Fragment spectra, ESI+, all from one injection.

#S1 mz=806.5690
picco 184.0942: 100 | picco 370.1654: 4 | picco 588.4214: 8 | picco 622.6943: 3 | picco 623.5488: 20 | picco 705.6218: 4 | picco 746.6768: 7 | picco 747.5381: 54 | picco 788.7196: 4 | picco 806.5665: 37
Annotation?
Tentative composition C46H81NO8P+. A better scan would help confirm this. tR 49.2 min.

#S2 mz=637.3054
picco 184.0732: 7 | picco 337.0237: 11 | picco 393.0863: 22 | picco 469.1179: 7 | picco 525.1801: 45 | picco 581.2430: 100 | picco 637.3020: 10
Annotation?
Precursor loses C4H8 to 581.2430. Tentatively CC(C)(C)c1ccc(OP2(=O)OCC3(CO2)COP(=O)(Oc2ccc(C(C)(C)C)cc2C(C)(C)C)OC3)c(C(C)(C)C)c1 (C33H50O8P2, [M+H]+). A better scan would help confirm this. tR 49.2 min.
Candidates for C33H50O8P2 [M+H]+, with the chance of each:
  0.58 CC(C)(C)c1ccc(OP2(=O)OCC3(CO2)COP(=O)(Oc2ccc(C(C)(C)C)cc2C(C)(C)C)OC3)c(C(C)(C)C)c1
  0.42 other

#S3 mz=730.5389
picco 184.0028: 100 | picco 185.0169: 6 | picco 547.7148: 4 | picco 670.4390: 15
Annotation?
Tentative composition C40H77NO8P+. A better scan would help confirm this. tR 49.2 min.

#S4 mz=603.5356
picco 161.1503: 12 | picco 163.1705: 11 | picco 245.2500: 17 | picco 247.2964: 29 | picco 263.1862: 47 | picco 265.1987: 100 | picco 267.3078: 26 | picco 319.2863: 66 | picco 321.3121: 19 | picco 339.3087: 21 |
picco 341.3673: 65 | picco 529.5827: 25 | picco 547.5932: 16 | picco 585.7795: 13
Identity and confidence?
Tentative composition C39H71O4+. A better scan would help confirm this. tR 49.3 min.

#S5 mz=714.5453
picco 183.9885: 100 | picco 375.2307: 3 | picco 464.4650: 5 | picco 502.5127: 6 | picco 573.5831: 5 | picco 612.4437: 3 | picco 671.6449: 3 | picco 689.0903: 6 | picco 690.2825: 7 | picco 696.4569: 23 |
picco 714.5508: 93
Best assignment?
Ranked ion formulas (unconfirmed): C40H77NO7P+ (score 0.22, explains 45%). tR 49.3 min.

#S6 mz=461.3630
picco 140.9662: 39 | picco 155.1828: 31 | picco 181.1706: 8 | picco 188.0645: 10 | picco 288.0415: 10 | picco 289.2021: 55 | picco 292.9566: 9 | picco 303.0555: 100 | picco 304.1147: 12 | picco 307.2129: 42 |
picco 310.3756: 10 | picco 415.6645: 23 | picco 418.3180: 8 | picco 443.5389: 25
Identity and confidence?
The ion is C29H49O4+. A better scan would help confirm this. Much of the strong signal is not assigned to this ion. tR 49.4 min.

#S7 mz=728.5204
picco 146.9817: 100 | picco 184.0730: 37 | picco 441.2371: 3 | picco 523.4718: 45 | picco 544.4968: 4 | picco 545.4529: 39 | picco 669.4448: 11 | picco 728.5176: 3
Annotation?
Precursor loses C3H9N to 669.4448. C38H76NNaO8P+; most likely C38H76NO8P as [M+Na]+. No structure assigned. tR 49.4 min.

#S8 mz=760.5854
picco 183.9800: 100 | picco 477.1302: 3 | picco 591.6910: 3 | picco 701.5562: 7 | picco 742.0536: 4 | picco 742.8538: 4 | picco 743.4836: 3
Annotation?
A weak lead: PC 34:1, C42H82NO8P, [M+H]+. tR 49.6 min.

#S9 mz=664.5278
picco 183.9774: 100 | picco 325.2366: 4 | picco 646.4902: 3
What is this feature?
Tentative composition C36H75NO7P+. A better scan would help confirm this. tR 49.7 min.

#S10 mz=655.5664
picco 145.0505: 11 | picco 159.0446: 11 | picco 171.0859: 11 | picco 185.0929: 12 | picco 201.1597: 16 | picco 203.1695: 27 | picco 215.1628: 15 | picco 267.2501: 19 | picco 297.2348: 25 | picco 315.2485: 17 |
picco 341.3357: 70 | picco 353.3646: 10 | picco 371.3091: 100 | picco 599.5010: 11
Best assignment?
The ion is C43H75O4+. A better scan would help confirm this. tR 49.7 min.

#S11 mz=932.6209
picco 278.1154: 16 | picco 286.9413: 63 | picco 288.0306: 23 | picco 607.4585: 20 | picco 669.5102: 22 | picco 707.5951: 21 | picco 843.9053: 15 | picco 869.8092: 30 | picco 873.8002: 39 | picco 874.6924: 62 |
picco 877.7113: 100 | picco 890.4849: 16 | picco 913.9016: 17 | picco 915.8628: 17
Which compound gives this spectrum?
Tentative composition C49H91NO13P+. A better scan would help confirm this. tR 49.7 min.

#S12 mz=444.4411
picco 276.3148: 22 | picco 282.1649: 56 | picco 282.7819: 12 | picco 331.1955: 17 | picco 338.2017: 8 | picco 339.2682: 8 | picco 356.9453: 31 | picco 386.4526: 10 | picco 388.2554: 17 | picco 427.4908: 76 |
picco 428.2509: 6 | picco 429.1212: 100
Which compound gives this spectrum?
Tentative composition C27H58NO3+. A better scan would help confirm this. tR 49.7 min.

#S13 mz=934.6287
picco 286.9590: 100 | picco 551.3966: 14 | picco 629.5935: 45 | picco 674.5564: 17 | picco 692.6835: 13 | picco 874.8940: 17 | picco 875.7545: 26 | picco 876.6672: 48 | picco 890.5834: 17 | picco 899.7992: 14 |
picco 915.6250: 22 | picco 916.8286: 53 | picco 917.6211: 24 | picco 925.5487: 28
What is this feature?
Tentative composition C49H91NO13P+. The selected precursor is its M+2 isotope peak. tR 49.8 min.

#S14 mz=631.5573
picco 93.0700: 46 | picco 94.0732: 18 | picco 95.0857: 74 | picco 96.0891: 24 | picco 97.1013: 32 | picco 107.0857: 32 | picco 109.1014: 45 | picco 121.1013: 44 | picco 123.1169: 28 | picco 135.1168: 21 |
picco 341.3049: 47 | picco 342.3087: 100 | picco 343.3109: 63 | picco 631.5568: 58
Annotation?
By mass alone: 109.1014 C8H13+, 95.0857 C7H11+, 93.0700 C7H9+. tR 49.8 min.

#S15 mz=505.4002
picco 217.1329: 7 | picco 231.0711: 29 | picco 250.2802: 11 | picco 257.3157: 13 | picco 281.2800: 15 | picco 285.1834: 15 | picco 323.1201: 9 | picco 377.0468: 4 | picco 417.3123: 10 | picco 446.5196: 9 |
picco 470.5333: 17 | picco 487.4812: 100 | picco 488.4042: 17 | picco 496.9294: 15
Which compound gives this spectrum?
Tentative composition C30H53N2O4+. A better scan would help confirm this. tR 49.9 min.

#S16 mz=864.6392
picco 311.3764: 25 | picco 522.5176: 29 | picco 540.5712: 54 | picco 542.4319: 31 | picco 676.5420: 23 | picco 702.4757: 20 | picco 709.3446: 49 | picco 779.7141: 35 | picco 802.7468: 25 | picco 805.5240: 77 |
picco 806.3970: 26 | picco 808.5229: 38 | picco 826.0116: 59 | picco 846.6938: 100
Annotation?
Tentative composition C46H90NO13+. A better scan would help confirm this. Much of the strong signal is not assigned to this ion. tR 49.9 min.

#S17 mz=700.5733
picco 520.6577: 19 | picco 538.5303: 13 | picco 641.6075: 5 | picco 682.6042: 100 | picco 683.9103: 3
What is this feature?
Tentative composition C40H78NO8+. Much of the strong signal is not assigned to this ion. tR 49.9 min.

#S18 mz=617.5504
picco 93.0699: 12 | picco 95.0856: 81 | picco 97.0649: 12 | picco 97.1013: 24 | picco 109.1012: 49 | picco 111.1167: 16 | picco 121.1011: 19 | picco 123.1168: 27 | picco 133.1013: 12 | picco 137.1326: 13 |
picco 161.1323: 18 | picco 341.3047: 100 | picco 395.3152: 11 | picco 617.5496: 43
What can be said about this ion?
Tentative composition C40H73O4+. tR 50.1 min.

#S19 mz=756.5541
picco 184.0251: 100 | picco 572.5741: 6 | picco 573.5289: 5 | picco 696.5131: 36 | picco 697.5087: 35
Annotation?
Tentative composition C42H79NO8P+. A better scan would help confirm this. tR 50.1 min.

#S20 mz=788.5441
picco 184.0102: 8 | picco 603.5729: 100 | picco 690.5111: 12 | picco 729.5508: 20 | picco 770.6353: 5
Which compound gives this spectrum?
Tentative composition C42H79NO10P+. Class: Glycerophospholipids. tR 50.1 min.

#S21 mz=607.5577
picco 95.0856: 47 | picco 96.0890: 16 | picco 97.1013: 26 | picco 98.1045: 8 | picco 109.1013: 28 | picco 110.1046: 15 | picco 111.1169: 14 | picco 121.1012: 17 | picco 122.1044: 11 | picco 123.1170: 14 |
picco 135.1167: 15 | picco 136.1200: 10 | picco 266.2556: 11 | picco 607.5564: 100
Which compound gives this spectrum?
By mass alone: 109.1013 C8H13+, 97.1013 C7H13+, 95.0856 C7H11+. tR 50.2 min.

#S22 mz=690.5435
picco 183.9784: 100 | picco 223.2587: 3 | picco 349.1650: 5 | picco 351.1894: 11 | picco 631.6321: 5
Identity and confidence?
Tentative composition C38H77NO7P+. A better scan would help confirm this. tR 50.4 min.

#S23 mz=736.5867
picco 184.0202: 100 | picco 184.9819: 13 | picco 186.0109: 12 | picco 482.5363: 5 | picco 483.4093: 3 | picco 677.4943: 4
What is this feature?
Tentative composition C40H83NO8P+. A better scan would help confirm this. tR 50.6 min.

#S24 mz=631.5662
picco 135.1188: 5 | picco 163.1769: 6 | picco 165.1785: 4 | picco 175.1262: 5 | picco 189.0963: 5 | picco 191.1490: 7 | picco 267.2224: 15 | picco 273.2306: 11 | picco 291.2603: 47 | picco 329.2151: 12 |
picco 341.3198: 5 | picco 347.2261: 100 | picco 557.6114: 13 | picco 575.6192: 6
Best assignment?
Tentative composition C41H75O4+. tR 50.8 min.

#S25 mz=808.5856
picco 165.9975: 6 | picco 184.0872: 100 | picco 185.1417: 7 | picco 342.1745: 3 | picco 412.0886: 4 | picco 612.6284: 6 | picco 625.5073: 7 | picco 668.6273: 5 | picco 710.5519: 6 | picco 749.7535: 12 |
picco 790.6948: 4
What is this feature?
Tentative composition C46H83NO8P+. A better scan would help confirm this. tR 51.0 min.

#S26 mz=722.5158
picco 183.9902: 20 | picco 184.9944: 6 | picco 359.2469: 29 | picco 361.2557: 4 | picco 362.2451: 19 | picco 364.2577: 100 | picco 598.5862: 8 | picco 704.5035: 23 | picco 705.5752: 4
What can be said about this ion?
Precursor loses H2O to 704.5035. Fragment formulas: 704.5035 C41H71NO6P+, 362.2451 C18H37NO4P+. Tentative composition C41H73NO7P+. tR 51.1 min.

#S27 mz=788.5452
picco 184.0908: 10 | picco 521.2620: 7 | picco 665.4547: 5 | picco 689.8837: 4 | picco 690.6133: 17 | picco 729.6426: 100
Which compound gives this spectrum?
The ion is C42H79NO10P+. A better scan would help confirm this. Much of the strong signal is not assigned to this ion. tR 51.1 min.

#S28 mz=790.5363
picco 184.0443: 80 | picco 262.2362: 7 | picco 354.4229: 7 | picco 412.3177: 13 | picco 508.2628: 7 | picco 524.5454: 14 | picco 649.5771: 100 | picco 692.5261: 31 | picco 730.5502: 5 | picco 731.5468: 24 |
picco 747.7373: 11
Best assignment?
Tentative composition C45H77NO8P+. A better scan would help confirm this. tR 51.2 min.

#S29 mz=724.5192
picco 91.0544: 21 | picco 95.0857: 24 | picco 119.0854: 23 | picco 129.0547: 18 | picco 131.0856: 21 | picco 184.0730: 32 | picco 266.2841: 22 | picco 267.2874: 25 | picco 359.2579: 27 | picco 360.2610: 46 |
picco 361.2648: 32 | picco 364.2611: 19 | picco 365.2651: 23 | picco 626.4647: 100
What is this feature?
Tentative composition C41H73NO7P+. The selected precursor is its M+2 isotope peak. tR 51.4 min.

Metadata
Sample origin: Homo sapiens
Instrument: LTQ Orbitrap Velos
Treatment: mock infection
Strain: Calu-3
Material: cultured lung cells, lipid extract
Extract: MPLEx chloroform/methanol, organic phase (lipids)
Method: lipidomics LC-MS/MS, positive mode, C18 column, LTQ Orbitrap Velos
Time: 7 h
Project: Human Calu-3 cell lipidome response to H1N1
